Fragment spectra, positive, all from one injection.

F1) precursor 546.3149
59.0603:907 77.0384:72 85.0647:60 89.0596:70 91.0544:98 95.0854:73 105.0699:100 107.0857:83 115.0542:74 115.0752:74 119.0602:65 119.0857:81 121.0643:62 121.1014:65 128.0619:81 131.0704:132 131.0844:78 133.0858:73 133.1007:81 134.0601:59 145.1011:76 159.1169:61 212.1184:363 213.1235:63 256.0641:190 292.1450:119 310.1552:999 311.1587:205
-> Low-mass fragments fit 159.1169 C12H15+, 145.1011 C11H13+, 131.0704 C6H11O3+, 121.1014 C9H13+, 119.0857 C9H11+, 119.0602 C7H7N2+, 115.0752 C6H11O2+, 115.0542 C9H7+, 107.0857 C8H11+, 105.0699 C8H9+, 95.0854 C7H11+, 91.0544 C7H7+, 89.0596 C4H9O2+, 85.0647 C5H9O+, 77.0384 C6H5+, 59.0603 C2H7N2+. No confident formula. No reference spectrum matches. It comes off at 645 s.

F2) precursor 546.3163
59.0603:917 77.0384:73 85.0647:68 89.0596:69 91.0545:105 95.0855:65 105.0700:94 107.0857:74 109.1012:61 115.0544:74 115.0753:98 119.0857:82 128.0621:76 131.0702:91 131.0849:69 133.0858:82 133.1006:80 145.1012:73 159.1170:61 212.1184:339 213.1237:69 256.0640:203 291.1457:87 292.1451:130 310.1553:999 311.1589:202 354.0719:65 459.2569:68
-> Low-mass fragments fit 159.1170 C12H15+, 145.1012 C11H13+, 131.0702 C6H11O3+, 119.0857 C9H11+, 115.0753 C6H11O2+, 115.0544 C9H7+, 109.1012 C8H13+, 107.0857 C8H11+, 105.0700 C8H9+, 95.0855 C7H11+, 91.0545 C7H7+, 89.0596 C4H9O2+, 85.0647 C5H9O+, 77.0384 C6H5+, 59.0603 C2H7N2+. Ranked ion formulas (unconfirmed): C29H44N3O7+ 0.11. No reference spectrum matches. It comes off at 644 s.

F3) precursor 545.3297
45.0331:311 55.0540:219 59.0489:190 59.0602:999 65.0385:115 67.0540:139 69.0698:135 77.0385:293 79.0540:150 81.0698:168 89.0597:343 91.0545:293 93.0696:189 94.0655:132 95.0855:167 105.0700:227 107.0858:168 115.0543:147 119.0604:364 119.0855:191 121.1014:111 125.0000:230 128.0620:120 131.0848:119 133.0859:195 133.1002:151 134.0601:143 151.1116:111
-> Best ion formula, uncertain: C26H50NaO10+. This spectrum alone may not be enough to confirm it. Confidence 0.74. It comes off at 648 s.
Peak formulas, by exact mass: 45.0331 C2H5O+ | 55.0540 C4H7+ | 59.0489 C3H7O+ | 65.0385 C5H5+ | 67.0540 C5H7+ | 69.0698 C5H9+ | 77.0385 C6H5+ | 79.0540 C6H7+ | 81.0698 C6H9+ | 89.0597 C4H9O2+ | 91.0545 C7H7+ | 93.0696 C7H9+ | 95.0855 C7H11+ | 105.0700 C8H9+ | 107.0858 C8H11+ | 115.0543 C9H7+ | 119.0855 C9H11+ | 121.1014 C9H13+ | 128.0620 C10H8+• | 131.0848 C10H11+ | 151.1116 C10H15O+
Candidates for C26H50O10 [M+Na]+, with the chance of each: CCCCCCCCCCCC(=O)OCCOCCOCCOCCOCCOCCOCC(=O)O: 40% | none of these: 60%

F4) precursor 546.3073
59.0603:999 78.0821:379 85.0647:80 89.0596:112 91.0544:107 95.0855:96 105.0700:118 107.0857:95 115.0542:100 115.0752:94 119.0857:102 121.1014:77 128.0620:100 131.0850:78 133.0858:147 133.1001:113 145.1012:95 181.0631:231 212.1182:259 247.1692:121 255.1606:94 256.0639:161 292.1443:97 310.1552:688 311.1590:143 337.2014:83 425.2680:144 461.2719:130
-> Low-mass fragments fit 145.1012 C11H13+, 121.1014 C9H13+, 119.0857 C9H11+, 115.0752 C6H11O2+, 115.0542 C9H7+, 107.0857 C8H11+, 105.0700 C8H9+, 95.0855 C7H11+, 91.0544 C7H7+, 89.0596 C4H9O2+, 85.0647 C5H9O+, 59.0603 C2H7N2+. No confident formula. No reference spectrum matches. It comes off at 650 s.

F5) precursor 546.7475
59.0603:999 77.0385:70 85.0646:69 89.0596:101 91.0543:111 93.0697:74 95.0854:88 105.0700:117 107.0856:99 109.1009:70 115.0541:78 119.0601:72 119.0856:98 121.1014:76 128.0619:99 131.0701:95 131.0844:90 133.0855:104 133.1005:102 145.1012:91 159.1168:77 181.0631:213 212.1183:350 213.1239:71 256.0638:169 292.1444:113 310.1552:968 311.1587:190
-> Low-mass fragments fit 159.1168 C12H15+, 145.1012 C11H13+, 131.0701 C6H11O3+, 121.1014 C9H13+, 119.0856 C9H11+, 119.0601 C7H7N2+, 115.0541 C9H7+, 109.1009 C8H13+, 107.0856 C8H11+, 105.0700 C8H9+, 95.0854 C7H11+, 93.0697 C7H9+, 91.0543 C7H7+, 89.0596 C4H9O2+, 85.0646 C5H9O+, 77.0385 C6H5+, 59.0603 C2H7N2+. No confident formula. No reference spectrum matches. It comes off at 648 s.

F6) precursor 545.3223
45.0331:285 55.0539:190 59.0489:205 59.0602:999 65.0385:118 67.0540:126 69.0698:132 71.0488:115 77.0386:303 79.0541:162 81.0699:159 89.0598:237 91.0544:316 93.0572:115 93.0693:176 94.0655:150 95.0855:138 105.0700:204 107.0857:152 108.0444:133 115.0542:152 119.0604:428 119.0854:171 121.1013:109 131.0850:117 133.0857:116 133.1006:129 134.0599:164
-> Low-mass fragments fit 121.1013 C9H13+, 119.0854 C9H11+, 119.0604 C7H7N2+, 115.0542 C9H7+, 108.0444 C6H6NO+, 107.0857 C8H11+, 105.0700 C8H9+, 95.0855 C7H11+, 94.0655 C6H8N+, 91.0544 C7H7+, 89.0598 C4H9O2+, 81.0699 C6H9+, 79.0541 C6H7+, 77.0386 C6H5+, 71.0488 C4H7O+, 69.0698 C5H9+, 67.0540 C5H7+, 65.0385 C5H5+, 59.0602 C2H7N2+, 59.0489 C3H7O+, 55.0539 C4H7+, 45.0331 C2H5O+. Commonly read as 91.0544 (benzyl or tropylium), 89.0598 (polyethylene glycol unit), though other structures fit. Ranked ion formulas (unconfirmed): C30H45N2O7+ 0.34. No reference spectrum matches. It comes off at 643 s.

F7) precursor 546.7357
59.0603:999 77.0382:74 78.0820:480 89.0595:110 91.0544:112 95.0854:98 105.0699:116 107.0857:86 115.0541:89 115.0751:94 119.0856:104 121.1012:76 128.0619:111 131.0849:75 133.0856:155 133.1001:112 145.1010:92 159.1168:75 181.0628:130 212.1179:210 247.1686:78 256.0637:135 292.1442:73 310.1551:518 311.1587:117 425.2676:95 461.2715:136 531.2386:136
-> Low-mass fragments fit 159.1168 C12H15+, 145.1010 C11H13+, 121.1012 C9H13+, 119.0856 C9H11+, 115.0751 C6H11O2+, 115.0541 C9H7+, 107.0857 C8H11+, 105.0699 C8H9+, 95.0854 C7H11+, 91.0544 C7H7+, 89.0595 C4H9O2+, 77.0382 C6H5+, 59.0603 C2H7N2+. No confident formula. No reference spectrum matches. It comes off at 651 s.

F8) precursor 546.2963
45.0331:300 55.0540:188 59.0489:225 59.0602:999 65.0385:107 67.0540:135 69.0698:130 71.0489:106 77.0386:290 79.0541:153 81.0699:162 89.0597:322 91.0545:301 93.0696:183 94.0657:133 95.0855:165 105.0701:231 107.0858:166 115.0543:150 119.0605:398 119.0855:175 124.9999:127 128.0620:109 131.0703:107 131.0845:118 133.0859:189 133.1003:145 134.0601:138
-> Low-mass fragments fit 131.0703 C6H11O3+, 119.0855 C9H11+, 119.0605 C7H7N2+, 115.0543 C9H7+, 107.0858 C8H11+, 105.0701 C8H9+, 95.0855 C7H11+, 94.0657 C6H8N+, 93.0696 C7H9+, 91.0545 C7H7+, 89.0597 C4H9O2+, 81.0699 C6H9+, 79.0541 C6H7+, 77.0386 C6H5+, 71.0489 C4H7O+, 69.0698 C5H9+, 67.0540 C5H7+, 65.0385 C5H5+, 59.0602 C2H7N2+, 59.0489 C3H7O+, 55.0540 C4H7+, 45.0331 C2H5O+. Commonly read as 91.0545 (benzyl or tropylium), 89.0597 (polyethylene glycol unit), though other structures fit. No confident formula. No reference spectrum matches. It comes off at 647 s.

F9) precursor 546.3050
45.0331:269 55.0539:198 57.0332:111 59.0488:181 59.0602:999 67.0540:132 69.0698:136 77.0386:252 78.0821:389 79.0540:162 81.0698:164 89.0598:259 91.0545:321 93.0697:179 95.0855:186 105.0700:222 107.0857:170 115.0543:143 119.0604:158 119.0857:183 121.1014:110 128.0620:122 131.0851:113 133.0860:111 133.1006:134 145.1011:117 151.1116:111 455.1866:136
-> Low-mass fragments fit 151.1116 C10H15O+, 145.1011 C11H13+, 121.1014 C9H13+, 119.0857 C9H11+, 119.0604 C7H7N2+, 115.0543 C9H7+, 107.0857 C8H11+, 105.0700 C8H9+, 95.0855 C7H11+, 93.0697 C7H9+, 91.0545 C7H7+, 89.0598 C4H9O2+, 81.0698 C6H9+, 79.0540 C6H7+, 77.0386 C6H5+, 69.0698 C5H9+, 67.0540 C5H7+, 59.0602 C2H7N2+, 59.0488 C3H7O+, 57.0332 C3H5O+, 55.0539 C4H7+, 45.0331 C2H5O+. Commonly read as 91.0545 (benzyl or tropylium), 89.0598 (polyethylene glycol unit), though other structures fit. No confident formula. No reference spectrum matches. It comes off at 652 s.

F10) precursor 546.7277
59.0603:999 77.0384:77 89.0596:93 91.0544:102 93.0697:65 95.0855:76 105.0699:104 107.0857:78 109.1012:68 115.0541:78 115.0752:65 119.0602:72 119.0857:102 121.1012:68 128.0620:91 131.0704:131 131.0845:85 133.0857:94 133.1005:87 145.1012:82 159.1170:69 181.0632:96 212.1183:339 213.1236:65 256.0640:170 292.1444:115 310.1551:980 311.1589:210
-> Low-mass fragments fit 159.1170 C12H15+, 145.1012 C11H13+, 131.0704 C6H11O3+, 121.1012 C9H13+, 119.0857 C9H11+, 119.0602 C7H7N2+, 115.0752 C6H11O2+, 115.0541 C9H7+, 109.1012 C8H13+, 107.0857 C8H11+, 105.0699 C8H9+, 95.0855 C7H11+, 93.0697 C7H9+, 91.0544 C7H7+, 89.0596 C4H9O2+, 77.0384 C6H5+, 59.0603 C2H7N2+. No confident formula. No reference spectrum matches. It comes off at 647 s.

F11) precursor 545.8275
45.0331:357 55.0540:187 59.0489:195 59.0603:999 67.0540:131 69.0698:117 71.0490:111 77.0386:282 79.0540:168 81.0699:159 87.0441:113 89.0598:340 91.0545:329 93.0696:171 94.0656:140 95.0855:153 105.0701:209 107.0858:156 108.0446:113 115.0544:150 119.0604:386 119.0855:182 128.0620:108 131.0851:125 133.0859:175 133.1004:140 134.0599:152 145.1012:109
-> Low-mass fragments fit 145.1012 C11H13+, 134.0599 C8H8NO+, 119.0855 C9H11+, 119.0604 C7H7N2+, 115.0544 C9H7+, 108.0446 C6H6NO+, 107.0858 C8H11+, 105.0701 C8H9+, 95.0855 C7H11+, 94.0656 C6H8N+, 93.0696 C7H9+, 91.0545 C7H7+, 89.0598 C4H9O2+, 87.0441 C4H7O2+, 81.0699 C6H9+, 79.0540 C6H7+, 77.0386 C6H5+, 71.0490 C4H7O+, 69.0698 C5H9+, 67.0540 C5H7+, 59.0603 C2H7N2+, 59.0489 C3H7O+, 55.0540 C4H7+, 45.0331 C2H5O+. Commonly read as 91.0545 (benzyl or tropylium), 89.0598 (polyethylene glycol unit), though other structures fit. No confident formula. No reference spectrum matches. It comes off at 641 s.

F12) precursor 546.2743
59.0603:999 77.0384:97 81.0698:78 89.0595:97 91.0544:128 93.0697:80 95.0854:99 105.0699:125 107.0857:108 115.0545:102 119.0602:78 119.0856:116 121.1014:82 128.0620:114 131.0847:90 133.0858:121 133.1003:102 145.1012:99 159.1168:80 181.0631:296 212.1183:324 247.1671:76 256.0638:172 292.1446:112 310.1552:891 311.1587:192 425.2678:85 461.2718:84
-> Low-mass fragments fit 159.1168 C12H15+, 145.1012 C11H13+, 121.1014 C9H13+, 119.0856 C9H11+, 119.0602 C7H7N2+, 115.0545 C9H7+, 107.0857 C8H11+, 105.0699 C8H9+, 95.0854 C7H11+, 93.0697 C7H9+, 91.0544 C7H7+, 89.0595 C4H9O2+, 81.0698 C6H9+, 77.0384 C6H5+, 59.0603 C2H7N2+. Ranked ion formulas (unconfirmed): C35H36N3O3+ 0.14; C27H40N5O5S+ 0.13. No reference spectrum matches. It comes off at 648 s.

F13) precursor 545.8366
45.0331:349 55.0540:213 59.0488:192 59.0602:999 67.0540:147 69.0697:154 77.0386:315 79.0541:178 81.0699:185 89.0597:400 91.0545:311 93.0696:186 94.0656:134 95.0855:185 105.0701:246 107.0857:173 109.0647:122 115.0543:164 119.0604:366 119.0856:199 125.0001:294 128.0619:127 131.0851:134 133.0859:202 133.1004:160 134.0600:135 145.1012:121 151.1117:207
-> Low-mass fragments fit 151.1117 C10H15O+, 145.1012 C11H13+, 119.0856 C9H11+, 119.0604 C7H7N2+, 115.0543 C9H7+, 109.0647 C7H9O+, 107.0857 C8H11+, 105.0701 C8H9+, 95.0855 C7H11+, 94.0656 C6H8N+, 93.0696 C7H9+, 91.0545 C7H7+, 89.0597 C4H9O2+, 81.0699 C6H9+, 79.0541 C6H7+, 77.0386 C6H5+, 69.0697 C5H9+, 67.0540 C5H7+, 59.0602 C2H7N2+, 59.0488 C3H7O+, 55.0540 C4H7+, 45.0331 C2H5O+. Commonly read as 91.0545 (benzyl or tropylium), 89.0597 (polyethylene glycol unit), though other structures fit. No confident formula. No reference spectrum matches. It comes off at 649 s.

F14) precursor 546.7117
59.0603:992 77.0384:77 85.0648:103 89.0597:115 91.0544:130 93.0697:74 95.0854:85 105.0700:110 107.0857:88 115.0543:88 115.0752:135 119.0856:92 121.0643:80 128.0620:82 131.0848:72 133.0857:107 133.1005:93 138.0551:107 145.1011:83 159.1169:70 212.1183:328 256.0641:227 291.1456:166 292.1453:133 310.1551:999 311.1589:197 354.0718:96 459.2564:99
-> Low-mass fragments fit 159.1169 C12H15+, 145.1011 C11H13+, 138.0551 C7H8NO2+, 119.0856 C9H11+, 115.0752 C6H11O2+, 115.0543 C9H7+, 107.0857 C8H11+, 105.0700 C8H9+, 95.0854 C7H11+, 93.0697 C7H9+, 91.0544 C7H7+, 89.0597 C4H9O2+, 85.0648 C5H9O+, 77.0384 C6H5+, 59.0603 C2H7N2+. No confident formula. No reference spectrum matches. It comes off at 641 s.

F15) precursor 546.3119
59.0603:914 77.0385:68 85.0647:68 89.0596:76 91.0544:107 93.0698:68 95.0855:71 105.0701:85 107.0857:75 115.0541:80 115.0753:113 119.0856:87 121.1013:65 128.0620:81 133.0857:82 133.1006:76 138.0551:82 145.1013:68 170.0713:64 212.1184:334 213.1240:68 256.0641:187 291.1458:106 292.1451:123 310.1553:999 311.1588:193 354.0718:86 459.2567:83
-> Low-mass fragments fit 170.0713 C10H8N3+, 145.1013 C11H13+, 138.0551 C7H8NO2+, 121.1013 C9H13+, 119.0856 C9H11+, 115.0753 C6H11O2+, 115.0541 C9H7+, 107.0857 C8H11+, 105.0701 C8H9+, 95.0855 C7H11+, 93.0698 C7H9+, 91.0544 C7H7+, 89.0596 C4H9O2+, 85.0647 C5H9O+, 77.0385 C6H5+, 59.0603 C2H7N2+. No confident formula. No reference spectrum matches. It comes off at 643 s.

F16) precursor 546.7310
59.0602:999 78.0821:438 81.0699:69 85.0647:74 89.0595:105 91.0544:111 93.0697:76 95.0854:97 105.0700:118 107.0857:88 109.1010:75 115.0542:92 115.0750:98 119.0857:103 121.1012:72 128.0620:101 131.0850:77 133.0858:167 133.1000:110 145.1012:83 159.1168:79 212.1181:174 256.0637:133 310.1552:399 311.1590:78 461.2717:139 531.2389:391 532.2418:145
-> Low-mass fragments fit 159.1168 C12H15+, 145.1012 C11H13+, 121.1012 C9H13+, 119.0857 C9H11+, 115.0750 C6H11O2+, 115.0542 C9H7+, 109.1010 C8H13+, 107.0857 C8H11+, 105.0700 C8H9+, 95.0854 C7H11+, 93.0697 C7H9+, 91.0544 C7H7+, 89.0595 C4H9O2+, 85.0647 C5H9O+, 81.0699 C6H9+, 59.0602 C2H7N2+. No confident formula. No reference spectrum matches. It comes off at 652 s.

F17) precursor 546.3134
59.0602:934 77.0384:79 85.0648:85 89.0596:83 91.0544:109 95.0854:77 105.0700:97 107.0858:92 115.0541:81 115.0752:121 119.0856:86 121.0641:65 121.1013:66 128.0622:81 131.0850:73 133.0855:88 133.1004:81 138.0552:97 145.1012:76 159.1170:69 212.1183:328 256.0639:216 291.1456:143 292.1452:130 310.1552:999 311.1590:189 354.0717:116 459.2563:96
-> Low-mass fragments fit 159.1170 C12H15+, 145.1012 C11H13+, 138.0552 C7H8NO2+, 121.1013 C9H13+, 119.0856 C9H11+, 115.0752 C6H11O2+, 115.0541 C9H7+, 107.0858 C8H11+, 105.0700 C8H9+, 95.0854 C7H11+, 91.0544 C7H7+, 89.0596 C4H9O2+, 85.0648 C5H9O+, 77.0384 C6H5+, 59.0602 C2H7N2+. No confident formula. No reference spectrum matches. It comes off at 642 s.

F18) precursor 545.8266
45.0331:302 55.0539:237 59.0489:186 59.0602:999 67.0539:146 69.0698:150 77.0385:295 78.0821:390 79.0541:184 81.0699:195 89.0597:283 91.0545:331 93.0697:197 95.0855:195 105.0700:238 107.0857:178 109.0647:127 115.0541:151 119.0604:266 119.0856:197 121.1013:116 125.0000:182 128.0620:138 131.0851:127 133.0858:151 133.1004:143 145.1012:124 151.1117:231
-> Low-mass fragments fit 151.1117 C10H15O+, 145.1012 C11H13+, 121.1013 C9H13+, 119.0856 C9H11+, 119.0604 C7H7N2+, 115.0541 C9H7+, 109.0647 C7H9O+, 107.0857 C8H11+, 105.0700 C8H9+, 95.0855 C7H11+, 93.0697 C7H9+, 91.0545 C7H7+, 89.0597 C4H9O2+, 81.0699 C6H9+, 79.0541 C6H7+, 77.0385 C6H5+, 69.0698 C5H9+, 67.0539 C5H7+, 59.0602 C2H7N2+, 59.0489 C3H7O+, 55.0539 C4H7+, 45.0331 C2H5O+. Commonly read as 91.0545 (benzyl or tropylium), 89.0597 (polyethylene glycol unit), though other structures fit. No confident formula. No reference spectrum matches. It comes off at 650 s.

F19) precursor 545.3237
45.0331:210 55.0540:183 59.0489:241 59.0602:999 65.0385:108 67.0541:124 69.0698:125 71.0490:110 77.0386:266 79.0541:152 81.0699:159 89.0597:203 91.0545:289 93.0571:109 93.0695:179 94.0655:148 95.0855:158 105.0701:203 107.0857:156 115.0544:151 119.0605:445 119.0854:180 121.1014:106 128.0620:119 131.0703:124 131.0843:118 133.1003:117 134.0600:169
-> Low-mass fragments fit 131.0703 C6H11O3+, 121.1014 C9H13+, 119.0854 C9H11+, 119.0605 C7H7N2+, 115.0544 C9H7+, 107.0857 C8H11+, 105.0701 C8H9+, 95.0855 C7H11+, 94.0655 C6H8N+, 91.0545 C7H7+, 89.0597 C4H9O2+, 81.0699 C6H9+, 79.0541 C6H7+, 77.0386 C6H5+, 71.0490 C4H7O+, 69.0698 C5H9+, 67.0541 C5H7+, 65.0385 C5H5+, 59.0602 C2H7N2+, 59.0489 C3H7O+, 55.0540 C4H7+, 45.0331 C2H5O+. Commonly read as 91.0545 (benzyl or tropylium), 89.0597 (polyethylene glycol unit), though other structures fit. Ranked ion formulas (unconfirmed): C27H49N2O7S+ 0.10. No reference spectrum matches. It comes off at 645 s.

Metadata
Source given for the study: Water
Study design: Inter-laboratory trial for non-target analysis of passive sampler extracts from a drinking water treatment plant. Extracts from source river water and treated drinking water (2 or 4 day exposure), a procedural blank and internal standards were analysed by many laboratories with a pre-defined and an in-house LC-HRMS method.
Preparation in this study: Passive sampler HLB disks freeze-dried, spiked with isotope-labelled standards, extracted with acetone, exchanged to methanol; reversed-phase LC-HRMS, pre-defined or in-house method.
Material: river water passive sampler extract
Method: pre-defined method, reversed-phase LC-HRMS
